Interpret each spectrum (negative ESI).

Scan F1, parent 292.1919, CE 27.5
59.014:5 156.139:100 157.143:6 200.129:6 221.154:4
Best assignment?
[M-H]- of C17H27NO3, probably Nonivamide, CCCCCCCCC(=O)NCc1ccc(O)c(OC)c1. Likely class: Phenols.
Ranked candidates for C17H27NO3 [M-H]-: 0.74 Nonivamide, CCCCCCCCC(=O)NCc1ccc(O)c(OC)c1; 0.16 Nordihydrocapsaicin, COc1cc(CNC(=O)CCCCCC(C)C)ccc1O; 0.10 not listed
Annotated peaks: 59.014 = C2H3O2-; 156.139 = C9H18NO-; 200.129 = C10H18NO3- (C7H8 lost)

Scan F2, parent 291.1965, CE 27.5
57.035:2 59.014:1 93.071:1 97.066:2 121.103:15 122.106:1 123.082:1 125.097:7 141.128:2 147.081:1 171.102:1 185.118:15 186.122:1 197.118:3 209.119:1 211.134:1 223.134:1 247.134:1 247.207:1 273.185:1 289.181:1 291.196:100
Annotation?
Probably FA 18:4;O, C18H28O3, as [M-H]-.
Annotated peaks: 57.035 = C3H5O-; 93.071 = C7H9-; 97.066 = C6H9O-; 121.103 = C9H13-; 123.082 = C8H11O-; 125.097 = C8H13O-; 141.128 = C9H17O-; 185.118 = C10H17O3-; 197.118 = C11H17O3- (C7H10 lost); 209.119 = C12H17O3- (C6H10 lost); 211.134 = C12H19O3- (C6H8 lost); 223.134 = C13H19O3- (C5H8 lost); 247.134 = C15H19O3- (C3H8 lost); 247.207 = C17H27O- (CO2 lost); 273.185 = C18H25O2- (H2O lost); 291.196 = C18H27O3- (precursor)

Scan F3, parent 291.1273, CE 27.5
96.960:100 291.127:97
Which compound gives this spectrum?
C13H23O5S-; most likely C13H24O5S as [M-H]-. No structure assigned.
Annotated peaks: 96.960 = HO4S-; 291.127 = C13H23O5S- (precursor)

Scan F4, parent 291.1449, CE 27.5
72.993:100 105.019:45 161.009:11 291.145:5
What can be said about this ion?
C13H23O7-; most likely C13H24O7 as [M-H]-. No structure assigned.
Annotated peaks: 72.993 = C2HO3-; 105.019 = C3H5O4-; 161.009 = C5H5O6-; 291.145 = C13H23O7- (precursor)

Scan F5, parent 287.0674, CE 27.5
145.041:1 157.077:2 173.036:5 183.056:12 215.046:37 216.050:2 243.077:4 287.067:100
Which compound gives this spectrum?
Ion formula probably C14H11N2O5-.
Annotated peaks: 157.077 = C10H9N2-; 173.036 = C9H5N2O2-; 183.056 = C11H7N2O-; 215.046 = C11H7N2O3- (C3H4O2 lost); 243.077 = C13H11N2O3- (CO2 lost); 287.067 = C14H11N2O5- (precursor)

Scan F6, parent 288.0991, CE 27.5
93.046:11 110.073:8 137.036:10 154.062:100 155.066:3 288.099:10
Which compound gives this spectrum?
Ion formula probably C14H14N3O4-.
Annotated peaks: 93.046 = C5H5N2-; 110.073 = C5H8N3-; 137.036 = C6H5N2O2-; 154.062 = C6H8N3O2-; 288.099 = C14H14N3O4- (precursor)

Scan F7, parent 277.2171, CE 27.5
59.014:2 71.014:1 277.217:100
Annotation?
C18H29O2-; most likely C18H30O2 as [M-H]-. No structure assigned. Likely class: Fatty Acyls.
Annotated peaks: 59.014 = C2H3O2-; 71.014 = C3H3O2-; 277.217 = C18H29O2- (precursor)

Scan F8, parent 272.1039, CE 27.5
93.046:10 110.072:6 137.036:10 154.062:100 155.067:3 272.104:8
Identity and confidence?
[M-H]- of C14H15N3O3, probably O=C(Cc1ccccc1)NC(Cc1cnc[nH]1)C(=O)O. Likely class: Carboxylic acids and derivatives.
Ranked candidates for C14H15N3O3 [M-H]-: 0.70 O=C(Cc1ccccc1)NC(Cc1cnc[nH]1)C(=O)O; 0.30 not listed
Annotated peaks: 93.046 = C5H5N2-; 110.072 = C5H8N3-; 137.036 = C6H5N2O2-; 154.062 = C6H8N3O2-; 272.104 = C14H14N3O3- (precursor)

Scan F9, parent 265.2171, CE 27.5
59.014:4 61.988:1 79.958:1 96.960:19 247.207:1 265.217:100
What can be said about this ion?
The ion is C17H29O2-.

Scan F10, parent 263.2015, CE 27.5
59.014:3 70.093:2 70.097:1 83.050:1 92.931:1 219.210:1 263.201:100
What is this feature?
Ion formula probably C17H27O2-.

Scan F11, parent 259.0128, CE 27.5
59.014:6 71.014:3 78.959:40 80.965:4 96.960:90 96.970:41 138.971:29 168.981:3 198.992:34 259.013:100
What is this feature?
Ion formula probably C6H11O9S-.
Annotated peaks: 59.014 = C2H3O2-; 96.960 = HO4S-; 138.971 = C2H3O5S-; 198.992 = C4H7O7S- (C2H4O2 lost); 259.013 = C6H11O9S- (precursor)

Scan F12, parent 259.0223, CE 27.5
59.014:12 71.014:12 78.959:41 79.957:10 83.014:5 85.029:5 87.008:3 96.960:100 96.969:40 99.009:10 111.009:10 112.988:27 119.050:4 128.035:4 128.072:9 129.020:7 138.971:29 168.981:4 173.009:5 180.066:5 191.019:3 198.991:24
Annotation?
C6H12O9P-; most likely C6H13O9P as [M-H]-. No structure assigned.

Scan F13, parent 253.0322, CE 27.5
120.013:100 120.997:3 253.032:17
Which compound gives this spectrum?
[M-H]- of C7H14N2O4S2; best candidate, uncertain: Djenkolic Acid, NC(CSCSCC(N)C(=O)O)C(=O)O. Likely class: Carboxylic acids and derivatives.
Ranked candidates for C7H14N2O4S2 [M-H]-: 0.68 Djenkolic Acid, NC(CSCSCC(N)C(=O)O)C(=O)O; 0.08 CC(SSCC(N)C(=O)O)C(N)C(=O)O; 0.06 NC(CCSSCC(N)C(=O)O)C(=O)O; 0.18 not listed
Annotated peaks: 120.013 = C3H6NO2S-; 253.032 = C7H13N2O4S2- (precursor)

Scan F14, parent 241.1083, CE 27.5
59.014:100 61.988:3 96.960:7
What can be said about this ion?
Ion formula probably C12H17O5-.
Annotated peaks: 59.014 = C2H3O2-

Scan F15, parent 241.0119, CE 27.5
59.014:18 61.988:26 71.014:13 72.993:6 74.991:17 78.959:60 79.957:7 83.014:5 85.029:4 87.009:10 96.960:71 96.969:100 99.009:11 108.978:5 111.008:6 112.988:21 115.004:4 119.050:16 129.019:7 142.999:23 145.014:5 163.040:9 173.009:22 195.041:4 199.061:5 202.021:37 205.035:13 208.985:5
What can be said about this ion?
Losses from the precursor: HCl to 205.035, C6H10O5 to 78.959. Small ions: 142.999 C5H3O5-, 111.008 C5H3O3-, 99.009 C4H3O3-, 87.009 C3H3O3-, 72.993 C2HO3-, 71.014 C3H3O2-, 59.014 C2H3O2-.

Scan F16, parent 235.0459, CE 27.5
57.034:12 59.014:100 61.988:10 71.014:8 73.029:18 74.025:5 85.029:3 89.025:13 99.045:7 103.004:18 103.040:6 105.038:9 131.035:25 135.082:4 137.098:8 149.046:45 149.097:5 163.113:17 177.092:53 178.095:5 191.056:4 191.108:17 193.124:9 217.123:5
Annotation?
C8H11O8-; most likely C8H12O8 as [M-H]-. No structure assigned.
Annotated peaks: 57.034 = C3H5O-; 59.014 = C2H3O2-; 71.014 = C3H3O2-; 73.029 = C3H5O2-; 89.025 = C3H5O3-; 99.045 = C5H7O2-; 103.004 = C3H3O4-; 103.040 = C4H7O3-; 131.035 = C5H7O4-; 149.046 = C5H9O5- (C3H2O3 lost); 191.056 = C7H11O6- (CO2 lost)

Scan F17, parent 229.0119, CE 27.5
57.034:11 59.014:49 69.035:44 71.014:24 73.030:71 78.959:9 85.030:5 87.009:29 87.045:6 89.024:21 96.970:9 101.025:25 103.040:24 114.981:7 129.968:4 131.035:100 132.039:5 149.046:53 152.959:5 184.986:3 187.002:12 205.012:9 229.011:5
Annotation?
Ion formula probably C5H10O8P-. The call may need more than this one scan.
Ranked candidates for C5H11O8P [M-H]-: 0.39 Ribose-5-phosphate, O=CC(O)C(O)C(O)COP(=O)(O)O; 0.06 Ribose 5-phosphate, O=P(O)(O)OCC1OC(O)C(O)C1O; 0.04 ribose 1-phosphate, O=P(O)(O)OC1OC(CO)C(O)C1O; 0.51 not listed
Annotated peaks: 57.034 = C3H5O-; 59.014 = C2H3O2-; 69.035 = C4H5O-; 71.014 = C3H3O2-; 73.030 = C3H5O2-; 78.959 = O3P-; 85.030 = C4H5O2-; 87.009 = C3H3O3-; 87.045 = C4H7O2-; 89.024 = C3H5O3-; 96.970 = H2O4P-; 101.025 = C4H5O3-; 103.040 = C4H7O3-; 131.035 = C5H7O4- (H3PO4 lost); 149.046 = C5H9O5- (HPO3 lost); 152.959 = C2H2O6P- (C3H8O2 lost); 187.002 = C3H8O7P- (C2H2O lost); 229.011 = C5H10O8P- (precursor)

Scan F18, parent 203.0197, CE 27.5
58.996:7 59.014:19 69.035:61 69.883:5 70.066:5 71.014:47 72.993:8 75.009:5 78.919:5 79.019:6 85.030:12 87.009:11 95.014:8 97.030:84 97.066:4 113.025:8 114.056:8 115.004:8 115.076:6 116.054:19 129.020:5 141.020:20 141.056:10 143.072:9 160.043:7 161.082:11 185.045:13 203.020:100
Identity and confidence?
[M-H]- of C7H8O7; best candidate, uncertain: Daucic acid, O=C(O)C1=CC(O)C(O)C(C(=O)O)O1.
Ranked candidates for C7H8O7 [M-H]-: 0.60 Daucic acid, O=C(O)C1=CC(O)C(O)C(C(=O)O)O1; 0.04 O=C(O)CC(O)C1OC(=O)C(O)=C1O; 0.36 not listed
Annotated peaks: 59.014 = C2H3O2-; 69.035 = C4H5O-; 71.014 = C3H3O2-; 72.993 = C2HO3-; 75.009 = C2H3O3-; 79.019 = C5H3O-; 85.030 = C4H5O2-; 87.009 = C3H3O3-; 95.014 = C5H3O2-; 97.030 = C5H5O2-; 113.025 = C5H5O3- (C2H2O4 lost); 115.004 = C4H3O4- (C3H4O3 lost); 129.020 = C5H5O4- (C2H2O3 lost); 141.020 = C6H5O4- (CH2O3 lost); 203.020 = C7H7O7- (precursor)

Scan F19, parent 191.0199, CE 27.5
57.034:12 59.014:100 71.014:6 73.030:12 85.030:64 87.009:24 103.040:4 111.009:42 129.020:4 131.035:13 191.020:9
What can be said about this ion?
[M-H]- of C6H8O7, probably Citric acid, O=C(O)CC(O)(CC(=O)O)C(=O)O. Likely class: Carboxylic acids and derivatives.
Ranked candidates for C6H8O7 [M-H]-: 0.89 Citric acid, O=C(O)CC(O)(CC(=O)O)C(=O)O; 0.11 not listed
Annotated peaks: 57.034 = C3H5O-; 59.014 = C2H3O2- acetate or sugar cross-ring ion; 71.014 = C3H3O2-; 73.030 = C3H5O2-; 85.030 = C4H5O2-; 87.009 = C3H3O3-; 103.040 = C4H7O3- (C2O4 lost); 111.009 = C5H3O3- (CH4O4 lost); 129.020 = C5H5O4- (CH2O3 lost); 191.020 = C6H7O7- (precursor)

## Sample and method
Source given for the study: Pithecellobium dulce
Mass spectrometer: Q Exactive
Title: Reference metabolome of Pithecellobium dulce, several tissues, redundant spectra removed
